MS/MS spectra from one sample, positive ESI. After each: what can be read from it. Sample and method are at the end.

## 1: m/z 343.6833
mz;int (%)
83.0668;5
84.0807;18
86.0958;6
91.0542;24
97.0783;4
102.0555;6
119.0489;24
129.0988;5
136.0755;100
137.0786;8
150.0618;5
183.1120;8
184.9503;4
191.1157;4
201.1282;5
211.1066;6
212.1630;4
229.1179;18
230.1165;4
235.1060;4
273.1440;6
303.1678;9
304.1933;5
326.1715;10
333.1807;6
Fragments with one fitting formula: 102.0555 C4H8NO2+, 91.0542 C7H7+, 86.0958 C5H12N+, 84.0807 C5H10N+. Possible markers: 91.0542 (benzyl or tropylium), 84.0807 (lysine or pipecolate immonium). Elutes at 121 s.

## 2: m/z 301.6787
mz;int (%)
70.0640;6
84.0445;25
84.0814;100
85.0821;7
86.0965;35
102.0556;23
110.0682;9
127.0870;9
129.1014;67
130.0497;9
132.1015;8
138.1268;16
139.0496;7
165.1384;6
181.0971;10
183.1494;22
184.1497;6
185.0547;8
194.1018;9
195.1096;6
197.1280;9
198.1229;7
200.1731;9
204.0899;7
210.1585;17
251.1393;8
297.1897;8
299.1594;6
Fragments with one fitting formula: 86.0965 C5H12N+, 84.0814 C5H10N+, 84.0445 C4H6NO+, 70.0640 C4H8N+. Possible markers: 86.0965 (leucine or isoleucine immonium), 84.0814 (lysine or pipecolate immonium), 84.0445 (glutamate or glutamine fragment). Elutes at 178 s.

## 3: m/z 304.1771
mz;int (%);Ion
91.0525;8;
98.0599;16;C5H8NO+
120.0803;11;
130.0645;8;C9H8N+ (C6H14N4O2 lost)
172.1119;5;C12H14N+ (C3H8N4O2 lost)
175.0836;5;
200.1066;15;C13H14NO+ (C2H8N4O lost)
201.1110;10;
217.1339;35;C13H17N2O+ (C2H5N3O lost)
218.1337;6;
245.1269;100;C14H17N2O2+ (CH5N3 lost)
246.1327;13;
287.1470;7;
304.1756;17;C15H22N5O2+ precursor
Tentatively N=C(N)NCCCC1NC(=O)C(Cc2ccccc2)NC1=O or a related isomer (C15H21N5O2, [M+H]+). Confidence 0.60. Elutes at 117 s.
Chance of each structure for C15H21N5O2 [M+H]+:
- 0.60 N=C(N)NCCCC1NC(=O)C(Cc2ccccc2)NC1=O
- 0.40 other

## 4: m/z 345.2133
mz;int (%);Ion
72.0816;33;
85.0292;5;C4H5O2+
86.0964;99;C5H12N+
87.0559;6;C3H7N2O+
87.1005;6;
116.0349;9;C4H6NO3+
120.0803;10;
133.0602;60;C4H9N2O3+
137.0686;9;
151.0941;9;
179.0916;17;
183.1129;6;C9H15N2O2+ (C6H14N2O3 lost)
185.1644;100;C10H21N2O+ (C5H8N2O4 lost)
186.1668;8;
188.0669;9;C6H10N3O4+ (C9H19NO lost)
197.0983;5;
213.1600;5;C11H21N2O2+ (C4H8N2O3 lost)
229.1186;19;C10H17N2O4+ (C5H12N2O lost)
246.1462;20;
C15H29N4O5+; most likely C15H28N4O5 as [M+H]+. No structure assigned. Confidence 0.98. Elutes at 45 s.
Chance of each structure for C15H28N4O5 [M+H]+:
- 0.21 Val-Leu-Asn, CC(C)CC(NC(=O)C(N)C(C)C)C(=O)NC(CC(N)=O)C(=O)O
- 0.08 Val-Ile-Asn, CCC(C)C(NC(=O)C(N)C(C)C)C(=O)NC(CC(N)=O)C(=O)O
- 0.71 other

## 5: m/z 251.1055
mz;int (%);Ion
69.0354;6;
74.0600;25;C3H8NO+ (C6H11NO3S lost)
84.0446;18;C4H6NO+ (C5H13NO3S lost)
84.0810;32;C5H10N+ (C4H9NO4S lost)
85.0279;9;C4H5O2+ (C5H14N2O2S lost)
86.0965;15;C5H12N+ (C4H7NO4S lost)
97.0262;6;
98.0602;13;C5H8NO+ (C4H11NO3S lost)
102.0559;8;
104.0524;25;C4H10NS+ (C5H9NO4 lost)
107.0488;26;C7H7O+ (C2H12N2O3S lost)
119.0506;6;
122.0964;7;C8H12N+ (CH7NO4S lost)
125.0710;21;C6H9N2O+ (C3H10O3S lost)
129.1008;15;C6H13N2O+ (C3H6O3S lost)
130.0502;14;C5H8NO3+ (C4H11NOS lost)
130.0864;13;C6H12NO2+ (C3H7NO2S lost)
133.0317;28;C5H9O2S+ (C4H10N2O2 lost)
136.0637;15;C7H8N2O+•
150.0583;41;C5H12NO2S+ (C4H7NO2 lost)
156.1013;13;C8H14NO2+ (CH5NO2S lost)
157.0992;8;
167.0790;6;
167.1190;23;
190.0539;15;
195.1120;100;
196.1205;7;
201.1241;6;
The ion is C9H19N2O4S+. Confidence 0.98. Elutes at 28 s.

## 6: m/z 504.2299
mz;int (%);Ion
84.0464;13;
86.0963;11;C5H12N+
130.0493;51;C5H8NO3+
133.0596;15;C4H9N2O3+
147.0761;52;C5H11N2O3+
164.1081;9;
180.1024;18;C10H14NO2+
181.0605;20;C8H9N2O3+
198.1131;12;C13H14N2+•
199.0725;11;C11H9N3O+•
212.1267;18;C11H18NO3+
215.1374;8;C10H19N2O3+
216.1254;32;C13H16N2O+•
217.0805;100;C8H13N2O5+
218.0857;10;
234.1325;10;C10H20NO5+
241.0843;7;C15H13O3+
243.1335;13;C11H19N2O4+
245.0760;79;C9H13N2O6+
246.0808;10;
260.1598;38;C11H22N3O4+
261.1642;10;
263.1740;26;C15H23N2O2+
275.1739;9;C16H23N2O2+
293.1875;21;C19H23N3+•
311.1974;10;
435.2235;10;
453.2331;8;
C20H34N5O10+; most likely C20H33N5O10 as [M+H]+. No structure assigned. Confidence 0.89. Elutes at 60 s.

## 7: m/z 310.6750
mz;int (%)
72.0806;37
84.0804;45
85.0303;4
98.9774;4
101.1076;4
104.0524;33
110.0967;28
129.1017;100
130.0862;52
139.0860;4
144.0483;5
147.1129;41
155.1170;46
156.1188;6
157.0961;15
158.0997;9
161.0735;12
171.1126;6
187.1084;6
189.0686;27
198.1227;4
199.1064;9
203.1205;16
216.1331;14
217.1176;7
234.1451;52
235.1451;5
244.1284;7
Fragments with one fitting formula: 110.0967 C7H12N+, 84.0804 C5H10N+, 72.0806 C4H10N+. Possible markers: 84.0804 (lysine or pipecolate immonium). Elutes at 176 s.

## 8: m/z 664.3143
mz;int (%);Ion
101.0716;6;C4H9N2O+
105.0667;7;
132.1015;7;C6H14NO2+
181.0581;8;
198.0859;6;C8H12N3O3+
199.0683;8;
203.1028;44;
216.0971;39;
219.1326;15;C9H19N2O4+
231.0975;53;
232.1004;6;
300.1148;11;C7H18N5O8+
303.1294;11;
317.1458;11;
318.1242;18;
329.1804;14;
335.1546;8;
416.2100;8;
417.2008;8;
428.1768;13;
434.2256;13;
446.1859;8;
458.1989;14;
533.2138;7;
540.0091;7;
622.0278;100;
623.0254;13;
664.3169;17;C26H46N7O13+ precursor
C26H46N7O13+; most likely C26H45N7O13 as [M+H]+. No structure assigned. Confidence 0.92. Elutes at 172 s.
Chance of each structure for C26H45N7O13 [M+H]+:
- 0.13 CC(C)CC(NC(=O)C(CO)NC(=O)C(CCC(N)=O)NC(=O)C(CO)NC(=O)C(CCC(=O)O)NC(=O)C(N)C(C)O)C(=O)O (in silico)
- 0.87 other

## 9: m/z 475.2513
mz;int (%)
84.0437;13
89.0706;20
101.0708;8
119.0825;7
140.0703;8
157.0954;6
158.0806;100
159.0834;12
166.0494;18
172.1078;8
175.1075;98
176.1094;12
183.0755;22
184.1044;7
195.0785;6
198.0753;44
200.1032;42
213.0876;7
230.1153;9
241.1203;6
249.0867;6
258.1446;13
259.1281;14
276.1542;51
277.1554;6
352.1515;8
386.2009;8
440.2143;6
Candidate ion formulas, none certain: C19H35N6O8+ (score 0.15, explains 92%). Fragments with one fitting formula: 101.0708 C4H9N2O+, 89.0706 C3H9N2O+, 84.0437 C4H6NO+. Elutes at 56 s.

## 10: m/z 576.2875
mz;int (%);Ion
70.0656;2;
130.0492;3;
147.0759;16;C5H11N2O3+
148.0775;1;
174.0753;5;C7H12NO4+
209.1283;1;
221.1280;7;C12H17N2O2+
223.1432;1;
227.1026;5;C10H15N2O4+
244.1287;100;C10H18N3O4+
245.1319;12;
246.1348;2;
249.1231;1;
251.1393;8;C13H19N2O3+
252.1424;2;
261.1218;1;
269.1497;10;C13H21N2O4+
270.1539;2;
279.1333;5;C14H19N2O4+
287.1596;5;C13H23N2O5+
297.1444;3;
305.1679;1;
315.1541;2;
492.2451;2;
522.2569;3;
Ion formula probably C24H42N5O11+. Confidence 0.83. Elutes at 178 s.

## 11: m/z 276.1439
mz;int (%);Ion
83.0604;43;
84.0444;89;C4H6NO+ (C8H16O5 lost)
85.0288;11;C4H5O2+ (C8H17NO4 lost)
86.0962;14;C5H12N+ (C7H10O6 lost)
87.0302;12;
88.0394;12;C3H6NO2+ (C9H16O4 lost)
97.0272;10;C5H5O2+ (C7H17NO4 lost)
98.0955;11;C6H12N+ (C6H10O6 lost)
104.0526;37;
112.0397;18;C5H6NO2+ (C7H16O4 lost)
122.0595;11;C7H8NO+ (C5H14O5 lost)
128.1066;16;C7H14NO+ (C5H8O5 lost)
130.0504;20;C5H8NO3+ (C7H14O3 lost)
133.0310;62;
143.0563;18;
150.0576;67;
161.0669;34;
164.1056;11;C10H14NO+ (C2H8O5 lost)
167.0818;79;
168.1012;12;C9H14NO2+ (C3H8O4 lost)
170.1168;10;C9H16NO2+ (C3H6O4 lost)
212.1268;35;C11H18NO3+ (CH2O2 + H2O lost)
213.0866;51;
214.0976;12;
230.1382;100;C11H20NO4+ (CH2O2 lost)
231.1433;9;
258.1337;34;C12H20NO5+ (H2O lost)
260.1064;55;
Ion formula probably C12H22NO6+. Confidence 0.84. Elutes at 26 s.
Chance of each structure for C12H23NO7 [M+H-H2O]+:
- 0.39 CC(C)CC(NC(C=O)C(O)C(O)C(O)CO)C(=O)O
- 0.05 CCC(C)C(NC(C=O)C(O)C(O)C(O)CO)C(=O)O (in silico)
- 0.56 other

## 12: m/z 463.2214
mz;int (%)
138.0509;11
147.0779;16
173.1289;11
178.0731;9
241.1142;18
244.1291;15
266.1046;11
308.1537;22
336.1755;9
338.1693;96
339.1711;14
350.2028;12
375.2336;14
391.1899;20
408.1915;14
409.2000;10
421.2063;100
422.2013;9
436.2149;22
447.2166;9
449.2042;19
Unknown. Elutes at 144 s.

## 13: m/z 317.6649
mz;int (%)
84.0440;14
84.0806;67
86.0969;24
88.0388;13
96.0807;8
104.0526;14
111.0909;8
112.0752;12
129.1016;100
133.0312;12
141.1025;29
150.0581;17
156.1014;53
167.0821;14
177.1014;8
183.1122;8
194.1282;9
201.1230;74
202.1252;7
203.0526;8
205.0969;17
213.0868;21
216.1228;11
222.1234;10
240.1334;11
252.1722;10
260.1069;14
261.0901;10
Fragments with one fitting formula: 111.0909 C6H11N2+, 96.0807 C6H10N+, 88.0388 C3H6NO2+, 86.0969 C5H12N+, 84.0806 C5H10N+, 84.0440 C4H6NO+. Possible markers: 86.0969 (leucine or isoleucine immonium), 84.0806 (lysine or pipecolate immonium). Elutes at 178 s.

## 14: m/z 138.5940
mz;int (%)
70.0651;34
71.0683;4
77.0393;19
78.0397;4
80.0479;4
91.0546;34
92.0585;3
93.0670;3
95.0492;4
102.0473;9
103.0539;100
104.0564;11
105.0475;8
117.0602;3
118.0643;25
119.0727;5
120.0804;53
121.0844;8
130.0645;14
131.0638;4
No annotation. Elutes at 43 s.

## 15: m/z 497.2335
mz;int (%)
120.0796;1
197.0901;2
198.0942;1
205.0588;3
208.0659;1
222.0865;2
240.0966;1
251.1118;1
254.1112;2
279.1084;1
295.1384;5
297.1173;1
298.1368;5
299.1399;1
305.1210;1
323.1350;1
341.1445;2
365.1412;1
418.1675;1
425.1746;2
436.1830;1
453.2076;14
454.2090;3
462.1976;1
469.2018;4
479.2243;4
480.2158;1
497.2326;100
Mass differences fit C2H4 to 469.2018. Elutes at 42 s.

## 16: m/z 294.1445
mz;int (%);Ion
83.0609;9;C4H7N2+
84.0448;28;C4H6NO+
101.0699;3;
103.0545;4;
120.0809;100;
121.0836;7;
149.0568;5;
166.0850;39;C9H12NO2+ (C5H8N2O2 lost)
167.0889;5;
186.0912;12;C12H12NO+ (C2H8N2O3 lost)
230.1303;5;
231.1135;10;C13H15N2O2+ (CH5NO2 lost)
276.1340;22;C14H18N3O3+ (H2O lost)
277.1227;4;
Likely Gln-Phe, NC(=O)CCC(N)C(=O)NC(Cc1ccccc1)C(=O)O or a close isomer (C14H19N3O4, [M+H]+). Confidence 0.75. Elutes at 86 s.
Chance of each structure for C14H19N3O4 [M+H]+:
- 0.75 Gln-Phe, NC(=O)CCC(N)C(=O)NC(Cc1ccccc1)C(=O)O
- 0.25 other

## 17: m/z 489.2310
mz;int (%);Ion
86.0970;19;C5H12N+
87.0539;22;
102.0552;25;C4H8NO2+
157.0593;33;C6H9N2O3+
166.0872;26;
171.0746;22;
181.0598;24;C8H9N2O3+
183.0755;19;C8H11N2O3+
185.0574;25;
187.1059;24;
198.0870;13;C8H12N3O3+
199.0710;28;
209.0543;25;C9H9N2O4+
212.0920;40;
216.0973;63;C8H14N3O4+
226.0824;46;C9H12N3O4+
227.0667;34;
229.1174;32;
244.0927;100;C9H14N3O5+
246.1440;34;C10H20N3O4+
294.1431;15;C14H20N3O4+ (C5H13N3O5 lost)
300.0836;16;
322.1400;18;
324.0860;26;
342.0920;14;C13H16N3O8+ (C6H17N3O lost)
350.1314;13;
359.1195;34;C13H19N4O8+ (C6H14N2O lost)
385.1694;19;C16H25N4O7+ (C3H8N2O2 lost)
Tentatively CCC(C)C(NC(=O)C(CC(N)=O)NC(=O)C(CCC(=O)O)NC(=O)C(N)CC(N)=O)C(=O)O or a related isomer (C19H32N6O9, [M+H]+). Confidence 0.52. Elutes at 126 s.
Chance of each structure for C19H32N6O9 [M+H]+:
- 0.25 CCC(C)C(NC(=O)C(CC(N)=O)NC(=O)C(CCC(=O)O)NC(=O)C(N)CC(N)=O)C(=O)O
- 0.08 CC(C)CC(NC(=O)C(CC(N)=O)NC(=O)C(CCC(=O)O)NC(=O)C(N)CC(N)=O)C(=O)O (in silico)
- 0.67 other

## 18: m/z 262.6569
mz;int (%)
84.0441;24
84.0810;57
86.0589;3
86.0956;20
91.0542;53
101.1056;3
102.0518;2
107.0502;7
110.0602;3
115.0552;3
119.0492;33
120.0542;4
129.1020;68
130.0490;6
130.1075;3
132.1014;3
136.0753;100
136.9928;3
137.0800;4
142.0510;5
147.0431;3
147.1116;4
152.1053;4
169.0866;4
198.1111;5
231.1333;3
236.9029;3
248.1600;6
Unknown. Elutes at 116 s.

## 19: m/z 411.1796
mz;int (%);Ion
126.0915;6;C7H12NO+
133.0307;8;C5H9O2S+
150.0572;17;C5H12NO2S+
150.0909;60;C9H12NO+
151.0941;8;
154.0847;8;C8H12NO2+
159.0907;5;C10H11N2+
180.1011;22;C10H14NO2+
182.1175;16;C10H16NO2+
198.1125;32;C10H16NO3+
216.1225;100;C10H18NO4+ (C6H13NO4S lost)
217.1274;12;
228.0683;17;
229.0708;4;
230.0824;8;C10H16NO3S+ (C6H15NO5 lost)
249.1270;7;C10H21N2O3S+ (C6H10O5 lost)
258.0779;5;
276.0889;15;C11H18NO5S+ (C5H13NO3 lost)
281.1321;4;
327.1374;80;C15H23N2O4S+ (CH8O4 lost)
328.1414;13;
329.1434;5;
339.1362;10;C16H23N2O4S+ (H8O4 lost)
357.1486;26;C16H25N2O5S+ (3 H2O lost)
358.1525;5;
375.1582;33;C16H27N2O6S+ (2 H2O lost)
376.1607;4;
393.1675;10;C16H29N2O7S+ (H2O lost)
C16H31N2O8S+; most likely C16H30N2O8S as [M+H]+. No structure assigned. Confidence 0.88. Elutes at 56 s.
Chance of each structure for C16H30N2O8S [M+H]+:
- 0.09 CSCCC(NC(=O)C(NCC(=O)C(O)C(O)C(O)CO)C(C)C)C(=O)O (in silico)
- 0.04 CSCCC(NC(=O)C(NCC1(O)OCC(O)C(O)C1O)C(C)C)C(=O)O (in silico)
- 0.87 other

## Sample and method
Source given for the study: food metagenome
Instrument: maXis
Preparation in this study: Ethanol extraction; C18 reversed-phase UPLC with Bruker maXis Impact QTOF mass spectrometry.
Method: C18 RP-UPLC, Bruker maXis Impact QTOF
Extract: ethanol
Material: food
Data set: ONR - Human Diet - QTOF
Tags: food
